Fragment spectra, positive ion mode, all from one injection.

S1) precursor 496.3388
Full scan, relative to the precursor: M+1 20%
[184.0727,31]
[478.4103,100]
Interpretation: Best ion formula, uncertain: C24H51NO7P+. This scan alone may not settle the call. Some main peaks are unassigned, so the spectrum may be mixed. It comes off at 5361 s. CE 35.

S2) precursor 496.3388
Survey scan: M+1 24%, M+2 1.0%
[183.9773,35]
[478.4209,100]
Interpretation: Best ion formula, uncertain: C24H51NO7P+. This scan alone may not settle the call. Some main peaks are unassigned, so the spectrum may be mixed. It comes off at 5348 s. CE 35.

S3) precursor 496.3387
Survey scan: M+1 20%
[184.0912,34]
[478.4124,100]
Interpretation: Best ion formula, uncertain: C24H51NO7P+. This scan alone may not settle the call. Some main peaks are unassigned, so the spectrum may be mixed. It comes off at 5359 s. CE 35.

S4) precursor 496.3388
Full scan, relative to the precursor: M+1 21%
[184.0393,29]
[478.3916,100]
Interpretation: Best ion formula, uncertain: C24H51NO7P+. This scan alone may not settle the call. Some main peaks are unassigned, so the spectrum may be mixed. It comes off at 5353 s. CE 35.

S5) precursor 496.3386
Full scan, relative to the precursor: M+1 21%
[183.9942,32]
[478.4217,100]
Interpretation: Best ion formula, uncertain: C24H51NO7P+. Some main peaks are unassigned, so the spectrum may be mixed. It comes off at 5356 s. CE 35.

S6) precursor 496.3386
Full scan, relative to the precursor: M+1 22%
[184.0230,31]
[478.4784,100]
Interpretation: Best ion formula, uncertain: C24H51NO7P+. This scan alone may not settle the call. Some main peaks are unassigned, so the spectrum may be mixed. It comes off at 5351 s. CE 35.

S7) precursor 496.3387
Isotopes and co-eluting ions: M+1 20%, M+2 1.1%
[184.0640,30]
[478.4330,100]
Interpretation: Best ion formula, uncertain: C24H51NO7P+. This scan alone may not settle the call. Some main peaks are unassigned, so the spectrum may be mixed. It comes off at 5358 s. CE 35.

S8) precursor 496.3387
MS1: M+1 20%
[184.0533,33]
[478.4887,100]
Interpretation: Best ion formula, uncertain: C24H51NO7P+. This scan alone may not settle the call. Some main peaks are unassigned, so the spectrum may be mixed. It comes off at 5355 s. CE 35.

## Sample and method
Listed for the study as a whole: Petroselinum crispum, blank sample
Mass spectrometer: LTQ-FT (Thermo Fisher Scientific)
This injection: cultivar: Paramount; organism: Petroselinum crispum; tissue: shoot
Study: LC-MS analysis of parsley
Repository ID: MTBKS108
